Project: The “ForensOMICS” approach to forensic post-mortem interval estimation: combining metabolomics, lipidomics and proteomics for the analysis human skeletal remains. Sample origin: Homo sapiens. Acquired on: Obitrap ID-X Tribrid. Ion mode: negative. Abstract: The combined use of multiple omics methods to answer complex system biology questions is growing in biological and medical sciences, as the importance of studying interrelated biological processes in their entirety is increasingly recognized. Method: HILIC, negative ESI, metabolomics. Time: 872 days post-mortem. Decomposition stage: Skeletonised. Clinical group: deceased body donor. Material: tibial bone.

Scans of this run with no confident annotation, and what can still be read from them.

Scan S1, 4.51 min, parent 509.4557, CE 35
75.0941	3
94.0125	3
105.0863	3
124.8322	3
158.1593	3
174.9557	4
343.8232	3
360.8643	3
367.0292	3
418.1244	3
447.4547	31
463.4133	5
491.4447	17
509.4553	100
C32H61O4-; most likely C32H62O4 as [M-H]-. No structure assigned. Class: Fatty Acyls. This scan alone may not settle the call.
Peaks:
  447.4547: C31H59O- loss of CH2O3
  463.4133: C30H55O3- loss of C2H6O
  491.4447: C32H59O3- loss of H2O
  509.4553: precursor

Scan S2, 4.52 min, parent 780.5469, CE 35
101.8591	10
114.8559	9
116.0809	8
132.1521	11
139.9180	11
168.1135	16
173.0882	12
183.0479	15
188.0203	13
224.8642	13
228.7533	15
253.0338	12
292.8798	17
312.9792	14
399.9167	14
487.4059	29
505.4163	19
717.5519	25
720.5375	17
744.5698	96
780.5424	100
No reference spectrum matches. Formula: undetermined. Losses from the precursor: HCl to 744.5698.

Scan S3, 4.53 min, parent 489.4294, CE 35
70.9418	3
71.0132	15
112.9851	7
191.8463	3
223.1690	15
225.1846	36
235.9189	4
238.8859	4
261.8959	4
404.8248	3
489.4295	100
Best ion formula, uncertain: C32H57O3-. This scan alone may not settle the call.
Peaks:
  71.0132: C3H3O2-
  223.1690: C14H23O2-
  225.1846: C14H25O2-
  489.4295: precursor
